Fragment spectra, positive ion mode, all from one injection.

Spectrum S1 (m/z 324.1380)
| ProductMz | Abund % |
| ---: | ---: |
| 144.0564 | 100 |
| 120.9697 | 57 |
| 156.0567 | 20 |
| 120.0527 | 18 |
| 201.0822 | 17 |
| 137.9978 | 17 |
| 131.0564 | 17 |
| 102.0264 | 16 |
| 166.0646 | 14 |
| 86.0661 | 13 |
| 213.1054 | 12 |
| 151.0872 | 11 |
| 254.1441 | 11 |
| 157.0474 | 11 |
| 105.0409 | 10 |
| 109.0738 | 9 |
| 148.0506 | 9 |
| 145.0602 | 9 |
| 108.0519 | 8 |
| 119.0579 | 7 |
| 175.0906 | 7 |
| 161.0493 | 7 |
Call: Formula candidates: C15H22N3O3S+ (score 0.29, explains 70%). RT = 1.3 min

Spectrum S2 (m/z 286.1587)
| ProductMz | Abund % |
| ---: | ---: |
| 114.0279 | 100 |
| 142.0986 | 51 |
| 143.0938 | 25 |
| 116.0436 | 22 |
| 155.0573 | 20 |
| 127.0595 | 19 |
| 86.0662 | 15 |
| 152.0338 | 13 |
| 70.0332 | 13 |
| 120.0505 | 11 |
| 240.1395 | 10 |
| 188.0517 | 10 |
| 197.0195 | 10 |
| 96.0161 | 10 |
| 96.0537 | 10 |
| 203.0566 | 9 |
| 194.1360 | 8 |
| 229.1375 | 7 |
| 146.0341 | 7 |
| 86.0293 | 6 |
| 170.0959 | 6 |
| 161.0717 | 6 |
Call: No annotation. RT = 1.7 min

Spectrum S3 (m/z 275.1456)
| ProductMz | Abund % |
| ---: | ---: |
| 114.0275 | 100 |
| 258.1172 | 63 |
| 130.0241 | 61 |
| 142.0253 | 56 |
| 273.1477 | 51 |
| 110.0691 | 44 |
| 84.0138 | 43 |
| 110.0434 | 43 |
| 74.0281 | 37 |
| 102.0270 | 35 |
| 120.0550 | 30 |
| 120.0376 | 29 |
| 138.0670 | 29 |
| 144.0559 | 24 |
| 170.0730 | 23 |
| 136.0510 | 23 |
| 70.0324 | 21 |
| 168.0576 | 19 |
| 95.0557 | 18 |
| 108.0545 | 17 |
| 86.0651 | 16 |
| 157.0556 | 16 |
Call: Mass differences fit NH3 to 258.1172. Low-mass fragments fit 120.0550 C6H6N3+. RT = 2.6 min

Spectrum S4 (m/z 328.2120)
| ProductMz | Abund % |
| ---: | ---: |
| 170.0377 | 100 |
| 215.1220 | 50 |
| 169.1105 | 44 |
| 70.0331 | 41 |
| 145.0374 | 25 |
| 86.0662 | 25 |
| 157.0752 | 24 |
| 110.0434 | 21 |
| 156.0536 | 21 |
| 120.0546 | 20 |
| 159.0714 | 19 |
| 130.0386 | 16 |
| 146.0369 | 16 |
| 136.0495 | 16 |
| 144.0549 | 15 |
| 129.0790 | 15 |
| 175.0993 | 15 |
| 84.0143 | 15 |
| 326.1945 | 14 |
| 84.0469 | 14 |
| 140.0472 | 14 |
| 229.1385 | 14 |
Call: Low-mass fragments fit 157.0752 C10H9N2+, 144.0549 C8H6N3+. RT = 2.6 min

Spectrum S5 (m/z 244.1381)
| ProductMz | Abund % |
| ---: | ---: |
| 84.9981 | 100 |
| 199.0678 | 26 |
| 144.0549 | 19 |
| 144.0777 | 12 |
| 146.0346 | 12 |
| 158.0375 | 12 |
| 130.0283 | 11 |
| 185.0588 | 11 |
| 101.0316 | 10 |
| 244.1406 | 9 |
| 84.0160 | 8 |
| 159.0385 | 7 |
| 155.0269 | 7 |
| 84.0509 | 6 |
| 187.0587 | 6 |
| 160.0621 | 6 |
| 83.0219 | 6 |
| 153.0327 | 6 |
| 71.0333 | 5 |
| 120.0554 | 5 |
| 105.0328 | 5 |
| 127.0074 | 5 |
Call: Unknown. RT = 1.3 min

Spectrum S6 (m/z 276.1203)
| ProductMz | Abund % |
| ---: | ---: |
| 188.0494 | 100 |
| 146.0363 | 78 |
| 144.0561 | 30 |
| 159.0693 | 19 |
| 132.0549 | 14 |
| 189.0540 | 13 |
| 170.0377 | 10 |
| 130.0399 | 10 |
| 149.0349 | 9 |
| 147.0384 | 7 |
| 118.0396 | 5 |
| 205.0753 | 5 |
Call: Low-mass fragments fit 132.0549 C7H6N3+, 130.0399 C7H4N3+, 118.0396 C6H4N3+. RT = 1.8 min

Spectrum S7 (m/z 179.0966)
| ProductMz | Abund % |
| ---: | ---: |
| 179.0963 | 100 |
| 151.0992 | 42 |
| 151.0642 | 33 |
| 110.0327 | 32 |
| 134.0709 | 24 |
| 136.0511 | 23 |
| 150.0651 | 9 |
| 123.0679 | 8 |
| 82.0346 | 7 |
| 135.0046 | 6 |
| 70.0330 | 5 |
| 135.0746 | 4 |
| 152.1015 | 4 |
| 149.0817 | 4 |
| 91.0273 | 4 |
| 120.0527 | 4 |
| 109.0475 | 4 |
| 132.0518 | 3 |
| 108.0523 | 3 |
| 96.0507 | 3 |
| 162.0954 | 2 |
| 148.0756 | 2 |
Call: Mass differences fit C2H4 to 151.0642. RT = 1.9 min

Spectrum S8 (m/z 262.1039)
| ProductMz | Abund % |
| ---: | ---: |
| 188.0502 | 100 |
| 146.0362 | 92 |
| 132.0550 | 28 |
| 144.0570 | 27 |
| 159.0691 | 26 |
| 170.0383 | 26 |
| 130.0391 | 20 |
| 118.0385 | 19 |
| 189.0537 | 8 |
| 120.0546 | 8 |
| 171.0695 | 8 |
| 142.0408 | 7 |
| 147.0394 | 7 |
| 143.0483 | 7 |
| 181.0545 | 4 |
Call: Ion formula probably C10H12N7O2+. A better scan would help confirm this. Some main peaks are unassigned, so the spectrum may be mixed. RT = 1.6 min

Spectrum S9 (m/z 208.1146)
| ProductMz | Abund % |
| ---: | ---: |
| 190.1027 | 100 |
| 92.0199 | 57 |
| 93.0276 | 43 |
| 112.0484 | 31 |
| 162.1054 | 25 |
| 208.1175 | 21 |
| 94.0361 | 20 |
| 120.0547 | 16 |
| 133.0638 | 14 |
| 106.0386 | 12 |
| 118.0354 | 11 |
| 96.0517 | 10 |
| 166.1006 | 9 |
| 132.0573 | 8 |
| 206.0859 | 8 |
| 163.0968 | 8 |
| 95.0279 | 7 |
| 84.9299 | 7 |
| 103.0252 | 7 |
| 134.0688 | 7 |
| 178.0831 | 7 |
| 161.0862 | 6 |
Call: Mass differences fit H2O to 190.1027. RT = 2.4 min

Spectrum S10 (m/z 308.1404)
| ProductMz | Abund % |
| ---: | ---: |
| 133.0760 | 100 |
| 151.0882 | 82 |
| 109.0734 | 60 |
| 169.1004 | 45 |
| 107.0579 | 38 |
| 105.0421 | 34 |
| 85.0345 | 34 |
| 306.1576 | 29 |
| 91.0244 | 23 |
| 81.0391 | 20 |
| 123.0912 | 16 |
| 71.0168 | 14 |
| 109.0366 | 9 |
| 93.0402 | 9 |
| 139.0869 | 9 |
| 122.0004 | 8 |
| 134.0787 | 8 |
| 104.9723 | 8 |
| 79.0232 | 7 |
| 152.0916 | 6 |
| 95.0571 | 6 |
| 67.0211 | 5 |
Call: Low-mass fragments fit 169.1004 C13H13+, 139.0869 C7H11N2O+, 133.0760 C8H9N2+, 123.0912 C7H11N2+. RT = 2.6 min

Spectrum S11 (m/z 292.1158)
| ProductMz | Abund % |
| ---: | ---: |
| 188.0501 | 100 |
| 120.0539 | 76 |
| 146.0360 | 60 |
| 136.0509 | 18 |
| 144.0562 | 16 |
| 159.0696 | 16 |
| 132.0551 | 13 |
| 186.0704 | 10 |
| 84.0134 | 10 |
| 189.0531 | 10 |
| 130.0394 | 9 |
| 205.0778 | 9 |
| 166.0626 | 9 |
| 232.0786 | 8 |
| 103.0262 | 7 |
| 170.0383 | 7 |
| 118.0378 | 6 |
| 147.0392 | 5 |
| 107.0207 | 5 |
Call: Low-mass fragments fit 132.0551 C7H6N3+, 130.0394 C7H4N3+. RT = 1.5 min

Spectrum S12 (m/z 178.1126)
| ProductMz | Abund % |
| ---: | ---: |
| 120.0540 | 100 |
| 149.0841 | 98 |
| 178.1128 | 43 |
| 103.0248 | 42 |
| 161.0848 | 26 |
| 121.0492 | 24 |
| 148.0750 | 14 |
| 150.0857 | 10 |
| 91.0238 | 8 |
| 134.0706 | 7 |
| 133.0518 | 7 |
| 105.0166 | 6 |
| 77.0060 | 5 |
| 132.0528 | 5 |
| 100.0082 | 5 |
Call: Mass differences fit NH3 to 161.0848. RT = 1.4 min

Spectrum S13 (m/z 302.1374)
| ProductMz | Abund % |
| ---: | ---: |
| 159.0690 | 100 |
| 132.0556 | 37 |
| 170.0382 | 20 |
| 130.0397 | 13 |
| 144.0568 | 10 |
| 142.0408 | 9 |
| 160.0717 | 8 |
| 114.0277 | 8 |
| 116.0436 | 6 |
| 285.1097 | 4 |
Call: Low-mass fragments fit 132.0556 C7H6N3+, 130.0397 C7H4N3+. RT = 2.6 min

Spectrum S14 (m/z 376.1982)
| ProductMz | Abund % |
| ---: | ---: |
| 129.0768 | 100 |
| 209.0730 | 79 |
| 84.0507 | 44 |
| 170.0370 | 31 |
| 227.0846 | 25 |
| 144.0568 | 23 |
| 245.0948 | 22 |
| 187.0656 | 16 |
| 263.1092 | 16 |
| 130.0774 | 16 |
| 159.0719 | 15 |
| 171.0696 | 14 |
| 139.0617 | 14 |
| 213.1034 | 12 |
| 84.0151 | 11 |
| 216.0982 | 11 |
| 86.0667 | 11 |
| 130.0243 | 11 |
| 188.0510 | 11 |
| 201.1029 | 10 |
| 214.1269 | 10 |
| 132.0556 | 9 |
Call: Low-mass fragments fit 132.0556 C7H6N3+. RT = 1.3 min

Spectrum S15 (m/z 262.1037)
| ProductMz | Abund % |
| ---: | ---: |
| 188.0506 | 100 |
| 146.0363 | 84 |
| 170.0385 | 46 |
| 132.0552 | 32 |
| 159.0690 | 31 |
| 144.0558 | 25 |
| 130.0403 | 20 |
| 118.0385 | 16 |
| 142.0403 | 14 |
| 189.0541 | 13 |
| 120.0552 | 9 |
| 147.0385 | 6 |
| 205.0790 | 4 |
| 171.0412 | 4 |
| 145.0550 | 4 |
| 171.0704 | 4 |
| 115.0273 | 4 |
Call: No confident match or formula. RT = 1.6 min

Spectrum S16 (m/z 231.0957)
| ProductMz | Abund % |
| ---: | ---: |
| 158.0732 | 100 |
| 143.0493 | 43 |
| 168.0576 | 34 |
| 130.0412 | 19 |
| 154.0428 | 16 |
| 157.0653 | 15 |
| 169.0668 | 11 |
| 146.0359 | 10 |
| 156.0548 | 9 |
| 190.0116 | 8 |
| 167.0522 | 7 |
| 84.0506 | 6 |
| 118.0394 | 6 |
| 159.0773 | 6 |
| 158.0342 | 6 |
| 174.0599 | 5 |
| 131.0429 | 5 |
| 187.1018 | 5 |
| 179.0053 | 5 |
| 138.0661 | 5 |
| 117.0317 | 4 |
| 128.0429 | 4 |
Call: Low-mass fragments fit 118.0394 C6H4N3+. RT = 2.0 min

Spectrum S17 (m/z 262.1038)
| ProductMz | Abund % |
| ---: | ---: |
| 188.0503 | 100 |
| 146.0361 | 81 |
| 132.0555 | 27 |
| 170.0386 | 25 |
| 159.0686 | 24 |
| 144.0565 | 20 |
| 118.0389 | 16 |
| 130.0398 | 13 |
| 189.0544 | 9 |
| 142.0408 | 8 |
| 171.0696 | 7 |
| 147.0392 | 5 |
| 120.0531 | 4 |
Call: Ion formula probably C10H12N7O2+. A better scan would help confirm this. RT = 1.6 min

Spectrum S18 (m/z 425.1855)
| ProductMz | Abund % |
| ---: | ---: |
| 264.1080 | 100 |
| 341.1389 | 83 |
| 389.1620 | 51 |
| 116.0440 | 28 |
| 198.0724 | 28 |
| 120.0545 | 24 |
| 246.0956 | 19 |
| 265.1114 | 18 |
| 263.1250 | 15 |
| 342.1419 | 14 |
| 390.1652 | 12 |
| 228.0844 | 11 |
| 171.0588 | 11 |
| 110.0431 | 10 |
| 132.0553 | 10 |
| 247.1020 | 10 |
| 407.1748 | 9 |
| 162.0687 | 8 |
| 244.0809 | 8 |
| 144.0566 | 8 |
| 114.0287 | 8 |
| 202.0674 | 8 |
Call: Mass differences fit 2 H2O to 389.1620. Low-mass fragments fit 132.0553 C7H6N3+. RT = 2.5 min

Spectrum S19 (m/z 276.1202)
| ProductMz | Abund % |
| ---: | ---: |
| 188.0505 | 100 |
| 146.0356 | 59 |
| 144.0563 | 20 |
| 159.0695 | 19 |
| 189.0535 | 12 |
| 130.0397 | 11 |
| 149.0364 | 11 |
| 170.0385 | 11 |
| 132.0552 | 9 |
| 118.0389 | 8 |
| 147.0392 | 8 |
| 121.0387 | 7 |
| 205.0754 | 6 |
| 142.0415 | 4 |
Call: Low-mass fragments fit 132.0552 C7H6N3+, 130.0397 C7H4N3+. RT = 1.7 min

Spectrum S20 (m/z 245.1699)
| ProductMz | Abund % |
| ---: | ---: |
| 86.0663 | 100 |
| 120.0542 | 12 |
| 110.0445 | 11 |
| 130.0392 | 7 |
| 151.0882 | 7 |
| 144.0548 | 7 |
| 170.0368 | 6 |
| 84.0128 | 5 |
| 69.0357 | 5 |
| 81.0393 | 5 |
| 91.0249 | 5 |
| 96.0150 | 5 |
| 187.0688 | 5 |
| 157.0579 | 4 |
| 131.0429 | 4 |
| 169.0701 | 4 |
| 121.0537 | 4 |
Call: Not annotated. RT = 2.4 min

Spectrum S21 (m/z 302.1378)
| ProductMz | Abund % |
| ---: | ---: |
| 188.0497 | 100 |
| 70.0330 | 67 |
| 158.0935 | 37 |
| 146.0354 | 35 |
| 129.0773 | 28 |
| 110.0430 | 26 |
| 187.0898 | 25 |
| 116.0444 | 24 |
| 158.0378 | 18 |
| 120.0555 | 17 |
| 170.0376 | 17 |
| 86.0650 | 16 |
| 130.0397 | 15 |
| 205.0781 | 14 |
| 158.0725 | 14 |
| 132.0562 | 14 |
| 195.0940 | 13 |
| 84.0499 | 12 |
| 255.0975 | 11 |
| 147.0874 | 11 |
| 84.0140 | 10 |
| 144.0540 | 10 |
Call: Low-mass fragments fit 130.0397 C7H4N3+, 120.0555 C6H6N3+. RT = 2.2 min

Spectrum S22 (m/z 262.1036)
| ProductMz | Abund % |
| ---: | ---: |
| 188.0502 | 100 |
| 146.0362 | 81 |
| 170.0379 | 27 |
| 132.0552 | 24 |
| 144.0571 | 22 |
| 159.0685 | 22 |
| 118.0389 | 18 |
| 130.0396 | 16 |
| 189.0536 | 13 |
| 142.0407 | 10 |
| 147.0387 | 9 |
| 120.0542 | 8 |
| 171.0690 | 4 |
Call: Ion formula probably C10H12N7O2+. A better scan would help confirm this. RT = 1.6 min

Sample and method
Source given for the study: Several mushrooms species
MS platform: impact HD
Study design: Wild mushroom fruiting bodies collected at a regional mushroom festival were profiled by untargeted LC-MS/MS to catalogue their metabolites. Samples are many different species with no treatment groups; blanks and QC runs are included.
Extract: methanol
Setting: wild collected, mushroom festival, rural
Material: mushroom fruiting body tissue
Data set: Mount Pisgah Mushrooms 2019 Samples
